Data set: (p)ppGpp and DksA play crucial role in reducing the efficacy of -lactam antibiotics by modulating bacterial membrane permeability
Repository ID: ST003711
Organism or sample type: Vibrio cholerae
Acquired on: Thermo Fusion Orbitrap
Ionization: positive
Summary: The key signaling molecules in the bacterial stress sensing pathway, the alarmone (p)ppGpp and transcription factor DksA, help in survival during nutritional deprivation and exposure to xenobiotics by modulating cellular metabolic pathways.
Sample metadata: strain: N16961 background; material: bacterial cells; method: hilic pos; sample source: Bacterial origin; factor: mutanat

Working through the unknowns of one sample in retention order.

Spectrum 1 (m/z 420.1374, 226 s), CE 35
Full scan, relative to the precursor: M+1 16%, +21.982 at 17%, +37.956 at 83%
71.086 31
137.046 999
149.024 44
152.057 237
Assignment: Unassigned.

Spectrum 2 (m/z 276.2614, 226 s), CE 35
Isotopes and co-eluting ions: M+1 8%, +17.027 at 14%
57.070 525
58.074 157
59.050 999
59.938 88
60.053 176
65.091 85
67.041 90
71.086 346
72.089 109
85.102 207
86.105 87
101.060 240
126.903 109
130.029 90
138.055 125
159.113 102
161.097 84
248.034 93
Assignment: Likely formula C16H34O3 ([M+H]+, ion C16H35O3+). The selected precursor is its M+1 isotope peak. Estimated probability 0.91.

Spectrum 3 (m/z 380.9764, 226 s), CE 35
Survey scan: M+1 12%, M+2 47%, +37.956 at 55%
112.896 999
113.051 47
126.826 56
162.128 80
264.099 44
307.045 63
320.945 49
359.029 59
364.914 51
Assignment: Likely inorganic or metal-containing ion. This scan alone may not settle the call. Estimated probability 0.78.

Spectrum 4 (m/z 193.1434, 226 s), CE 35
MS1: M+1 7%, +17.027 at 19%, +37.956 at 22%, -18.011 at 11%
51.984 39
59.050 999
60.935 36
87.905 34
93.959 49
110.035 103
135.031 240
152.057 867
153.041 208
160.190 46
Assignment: Likely formula C9H20O4 ([M+H]+, ion C9H21O4+). Much of the strong signal is not assigned to this ion.

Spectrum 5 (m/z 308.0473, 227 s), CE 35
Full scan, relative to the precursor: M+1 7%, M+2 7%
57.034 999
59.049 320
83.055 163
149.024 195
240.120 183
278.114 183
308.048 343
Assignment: [M+K]+ of C10H12N4O5; probably Inosine, O=c1nc[nH]c2c1ncn2C1OC(CO)C(O)C1O or a near isomer. The selected precursor is its M+1 isotope peak. Estimated probability 0.71.

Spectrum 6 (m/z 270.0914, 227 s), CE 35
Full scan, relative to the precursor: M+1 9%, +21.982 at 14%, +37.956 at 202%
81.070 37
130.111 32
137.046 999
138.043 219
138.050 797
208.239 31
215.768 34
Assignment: [M+H]+ of C10H12N4O5; best candidate, uncertain: Inosine, O=c1nc[nH]c2c1ncn2C1OC(CO)C(O)C1O. The selected precursor is its M+1 isotope peak. Estimated probability 0.56.

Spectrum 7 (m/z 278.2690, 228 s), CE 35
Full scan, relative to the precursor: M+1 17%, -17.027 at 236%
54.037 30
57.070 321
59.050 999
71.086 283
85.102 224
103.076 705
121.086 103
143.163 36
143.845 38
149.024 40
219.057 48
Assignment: Tentatively 1-[2-(2-methoxyethoxy)ethoxy]decane, CCCCCCCCCCOCCOCCOC or a related isomer (C15H32O3, [M+NH4]+). Likely class: Organooxygen compounds. Estimated probability 0.52.
Peak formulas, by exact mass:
57.070: C4H9+
59.050: C3H7O+
71.086: C5H11+
85.102: C6H13+ (loss of C9H23NO3)
103.076: C5H11O2+ (loss of C10H25NO)
121.086: C5H13O3+ (loss of C10H23N)
Structure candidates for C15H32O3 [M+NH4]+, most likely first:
0.52 1-[2-(2-methoxyethoxy)ethoxy]decane, CCCCCCCCCCOCCOCCOC
0.04 2-(1-decoxypropan-2-yloxy)ethanol, CCCCCCCCCCOCC(C)OCCO
0.44 other

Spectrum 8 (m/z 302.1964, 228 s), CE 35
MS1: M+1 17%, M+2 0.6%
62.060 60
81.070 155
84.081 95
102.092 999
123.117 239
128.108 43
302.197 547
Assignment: [M+H]+ of C15H27NO5; best candidate, uncertain: CC1(C)CC(OC(=O)CCC(=O)O)CC(C)(C)N1CCO. Estimated probability 0.65.
Peak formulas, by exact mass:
62.060: C2H8NO+
81.070: C6H9+
84.081: C5H10N+
102.092: C5H12NO+
123.117: C9H15+ (loss of C6H13NO5)
128.108: C7H14NO+ (loss of C8H14O4)
302.197: precursor
Structure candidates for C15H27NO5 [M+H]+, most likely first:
0.65 CC1(C)CC(OC(=O)CCC(=O)O)CC(C)(C)N1CCO
0.05 CC1(C)CC(O)CC(C)(C)N1CCOC(=O)CCC(=O)O
0.04 CCON1C(C)(C)CC(OC(=O)CCC(=O)O)CC1(C)C
0.03 CC(O)N1C(C)(C)CC(OC(=O)CCC(=O)O)CC1(C)C
0.23 other

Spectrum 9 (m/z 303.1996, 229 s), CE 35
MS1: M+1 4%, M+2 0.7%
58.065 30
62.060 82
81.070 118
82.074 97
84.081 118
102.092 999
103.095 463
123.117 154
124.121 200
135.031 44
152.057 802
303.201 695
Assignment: Ion formula C15H28NO5+; adduct and structure open. The selected precursor is its M+1 isotope peak.

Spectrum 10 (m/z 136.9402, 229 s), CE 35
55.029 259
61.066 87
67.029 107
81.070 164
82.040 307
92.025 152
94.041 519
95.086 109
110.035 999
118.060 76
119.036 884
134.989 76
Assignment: No confident match or formula. The spectrum may be mixed.

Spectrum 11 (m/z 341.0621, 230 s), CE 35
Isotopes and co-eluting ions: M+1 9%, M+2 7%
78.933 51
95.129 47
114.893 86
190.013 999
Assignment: Likely inorganic or metal-containing ion. This scan alone may not settle the call. Estimated probability 0.78.

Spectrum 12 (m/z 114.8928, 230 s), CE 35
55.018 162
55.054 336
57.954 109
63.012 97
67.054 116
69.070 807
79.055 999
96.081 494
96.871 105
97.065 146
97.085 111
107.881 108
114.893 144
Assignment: No confident match or formula. The spectrum may be mixed.

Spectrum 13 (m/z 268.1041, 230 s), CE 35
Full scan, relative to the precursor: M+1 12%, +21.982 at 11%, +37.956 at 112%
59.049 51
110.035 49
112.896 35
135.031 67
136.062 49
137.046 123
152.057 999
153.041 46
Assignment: [M+H]+ of C10H13N5O4; best candidate, uncertain: 2'-Deoxyguanosine, N=c1nc(O)c2ncn(C3CC(O)C(CO)O3)c2[nH]1. Likely class: Purine nucleosides. Estimated probability 0.57.
Peak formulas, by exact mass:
59.049: C3H7O+
110.035: C4H4N3O+ (loss of C6H10N2O3)
135.031: C5H3N4O+ (loss of C5H11NO3)
136.062: C5H6N5+ (loss of C5H8O4)
137.046: C5H5N4O+ (loss of C5H9NO3)
152.057: C5H6N5O+ (loss of C5H8O3)
153.041: C5H5N4O2+ (loss of C5H9NO2)
Structure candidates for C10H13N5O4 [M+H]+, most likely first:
0.57 2'-Deoxyguanosine, N=c1nc(O)c2ncn(C3CC(O)C(CO)O3)c2[nH]1
0.43 other

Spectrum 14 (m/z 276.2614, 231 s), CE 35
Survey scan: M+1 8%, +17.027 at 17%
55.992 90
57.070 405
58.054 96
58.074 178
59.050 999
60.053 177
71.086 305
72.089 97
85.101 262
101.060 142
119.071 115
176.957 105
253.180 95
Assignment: Likely formula C16H34O3 ([M+H]+, ion C16H35O3+). The selected precursor is its M+1 isotope peak. Estimated probability 0.92.

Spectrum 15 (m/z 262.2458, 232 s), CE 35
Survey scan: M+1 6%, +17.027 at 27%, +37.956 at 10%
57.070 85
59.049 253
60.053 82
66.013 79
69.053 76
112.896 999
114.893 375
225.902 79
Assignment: Ion formula C15H33O3+; adduct and structure open. The selected precursor is its M+1 isotope peak.

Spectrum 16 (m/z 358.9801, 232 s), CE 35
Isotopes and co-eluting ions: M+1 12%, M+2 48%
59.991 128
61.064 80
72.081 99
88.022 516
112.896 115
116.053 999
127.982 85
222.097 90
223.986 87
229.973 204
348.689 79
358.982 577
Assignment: Reads as aluminium adduct ion (AlC15H8O7S+). Estimated probability 0.62.

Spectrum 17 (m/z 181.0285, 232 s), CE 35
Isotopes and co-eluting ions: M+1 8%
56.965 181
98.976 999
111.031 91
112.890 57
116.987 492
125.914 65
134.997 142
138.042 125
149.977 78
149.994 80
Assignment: Likely inorganic or metal-containing ion. Estimated probability 0.80.

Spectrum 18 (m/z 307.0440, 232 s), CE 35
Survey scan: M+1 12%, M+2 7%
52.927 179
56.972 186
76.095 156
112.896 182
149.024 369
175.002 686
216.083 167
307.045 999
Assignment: [M+K]+ of C10H12N4O5; best candidate, uncertain: Inosine, O=c1nc[nH]c2c1ncn2C1OC(CO)C(O)C1O. Another ion of the same compound would help confirm this. Estimated probability 0.56.
Peak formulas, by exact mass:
149.024: C8H5O3+ (loss of C2H7KN4O2)
175.002: C5H4KN4O+ (loss of C5H8O4)
307.045: precursor

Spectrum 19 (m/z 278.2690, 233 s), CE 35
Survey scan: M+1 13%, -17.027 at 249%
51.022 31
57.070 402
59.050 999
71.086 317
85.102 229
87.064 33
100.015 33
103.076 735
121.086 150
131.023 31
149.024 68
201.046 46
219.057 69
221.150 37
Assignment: Tentatively 1-[2-(2-methoxyethoxy)ethoxy]decane, CCCCCCCCCCOCCOCCOC or a related isomer (C15H32O3, [M+NH4]+). Likely class: Organooxygen compounds. Estimated probability 0.52.
Peak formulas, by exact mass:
57.070: C4H9+
59.050: C3H7O+
71.086: C5H11+
85.102: C6H13+ (loss of C9H23NO3)
103.076: C5H11O2+ (loss of C10H25NO)
121.086: C5H13O3+ (loss of C10H23N)
Structure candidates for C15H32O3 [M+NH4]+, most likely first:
0.52 1-[2-(2-methoxyethoxy)ethoxy]decane, CCCCCCCCCCOCCOCCOC
0.04 2-(1-decoxypropan-2-yloxy)ethanol, CCCCCCCCCCOCC(C)OCCO
0.44 other
